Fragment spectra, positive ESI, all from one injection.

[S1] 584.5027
95.0857; 23 = C7H11+,
107.0856; 25 = C8H11+,
109.1013; 100 = C8H13+,
119.0858; 29 = C9H11+,
121.1014; 28 = C9H13+,
133.1014; 29 = C10H13+,
135.1170; 27 = C10H15+,
145.1016; 35 = C11H13+,
157.1014; 35 = C12H13+,
584.5016; 25 = C36H67NNaO3+ (precursor)
Call: Ion formula probably C36H67NNaO3+. Another ion of the same compound would help confirm this. It comes off at 423 s.

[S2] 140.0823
58.0293; 17 = C2H4NO+ (C4H6N2 lost),
74.0968; 45,
95.0606; 19 = C5H7N2+ (CH3NO lost),
98.0714; 100 = C4H8N3+ (C2H2O lost),
99.0554; 19 = C4H7N2O+ (C2H3N lost),
99.0918; 22,
113.9640; 36,
116.9721; 28,
122.0715; 40 = C6H8N3+ (H2O lost),
140.0820; 22 = C6H10N3O+ (precursor)
Call: Ion C6H10N3O+, likely [M+H]+ of C6H9N3O; structure open. It comes off at 420 s.

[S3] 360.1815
97.0651; 2,
105.0337; 38 = C7H5O+,
106.0371; 4,
163.0756; 100 = C10H11O2+ (C10H15NO3 lost),
164.0790; 10
Call: Tentatively Di(propylene glycol) dibenzoate, CC(COCC(C)OC(=O)c1ccccc1)OC(=O)c1ccccc1 (C20H22O5, [M+NH4]+). It comes off at 419 s.
Structure candidates for C20H22O5 [M+NH4]+, most likely first: Di(propylene glycol) dibenzoate, CC(COCC(C)OC(=O)c1ccccc1)OC(=O)c1ccccc1 (63%); 2-(2-benzoyloxypropoxy)propyl benzoate, CC(COC(=O)c1ccccc1)OCC(C)OC(=O)c1ccccc1 (14%); 2-(1-benzoyloxypropan-2-yloxy)propyl benzoate, CC(COC(=O)c1ccccc1)OC(C)COC(=O)c1ccccc1 (6%); 3-(3-benzoyloxypropoxy)propyl benzoate, O=C(OCCCOCCCOC(=O)c1ccccc1)c1ccccc1 (4%); something else (13%)

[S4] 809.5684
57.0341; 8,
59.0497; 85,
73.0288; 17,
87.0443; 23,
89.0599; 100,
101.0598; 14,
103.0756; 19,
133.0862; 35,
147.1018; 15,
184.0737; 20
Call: Small ions: 147.1018 C7H15O3+, 133.0862 C6H13O3+, 103.0756 C5H11O2+, 101.0598 C5H9O2+, 89.0599 C4H9O2+, 87.0443 C4H7O2+, 73.0288 C3H5O2+, 59.0497 C3H7O+, 57.0341 C3H5O+. No confident formula. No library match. It comes off at 415 s.

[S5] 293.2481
67.0547; 66 = C5H7+,
81.0702; 100 = C6H9+,
90.9768; 70,
95.0857; 92 = C7H11+ (C12H22O2 lost),
109.1014; 62 = C8H13+ (C11H20O2 lost),
123.1170; 40 = C9H15+ (C10H18O2 lost),
137.1328; 13 = C10H17+ (C9H16O2 lost),
158.9644; 32,
184.8889; 18,
293.2475; 19 = C19H33O2+ (precursor)
Call: A weak lead: FA 18:3 methyl ester, C19H32O2, [M+H]+. It comes off at 418 s.

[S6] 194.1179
58.0657; 17 = C3H8N+ (C8H8O2 lost),
60.0450; 10 = C2H6NO+ (C9H10O lost),
89.0599; 33,
93.0701; 10 = C7H9+ (C4H7NO2 lost),
107.0857; 7 = C8H11+ (C3H5NO2 lost),
133.0861; 7,
135.0443; 44 = C8H7O2+ (C3H9N lost),
135.1171; 100 = C10H15+ (CHNO2 lost),
136.1205; 11,
194.1178; 96 = C11H16NO2+ (precursor)
Call: Ion formula probably C11H16NO2+. A better scan would help confirm this. It comes off at 419 s.
Structure candidates, most likely first: (3-carboxyphenyl)methyl-trimethylazanium, C[N+](C)(C)Cc1cccc(C(=O)O)c1 as [M]+ (24%); (4-carboxyphenyl)methyl-trimethylazanium, C[N+](C)(C)Cc1ccc(C(=O)O)cc1 as [M]+ (13%); 1,3-Benzodioxolylbutanamine, CCC(N)Cc1ccc2c(c1)OCO2 as [M+H]+ (5%); something else (58%)

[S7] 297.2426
60.0450; 62,
67.0547; 36 = C5H7+,
81.0701; 72 = C6H9+,
83.0857; 17 = C6H11+,
95.0856; 58 = C7H11+,
100.0758; 17,
109.1014; 41 = C8H13+ (C10H20O3 lost),
116.0529; 28,
121.1013; 20 = C9H13+ (C9H20O3 lost),
184.8892; 100
Call: Ion formula C18H33O3+; adduct and structure open. It comes off at 416 s.

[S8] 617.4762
59.0497; 13 = C3H7O+,
81.0701; 9 = C6H9+,
95.0857; 6 = C7H11+,
121.0056; 6,
144.8748; 6,
229.9230; 6,
319.2250; 100 = C18H32NaO3+,
320.2285; 18,
321.2412; 45 = C18H34NaO3+,
322.2430; 10
Call: Ion C36H66NaO6+, likely [M+Na]+ of C36H66O6; structure open. It comes off at 417 s.

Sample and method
Species: Mus musculus
MS platform: Q Exactive
Study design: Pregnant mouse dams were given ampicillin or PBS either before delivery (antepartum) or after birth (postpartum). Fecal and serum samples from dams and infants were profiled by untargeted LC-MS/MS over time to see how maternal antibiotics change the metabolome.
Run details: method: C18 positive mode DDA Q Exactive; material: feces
Project: Maternal Infant Mouse Antibiotics
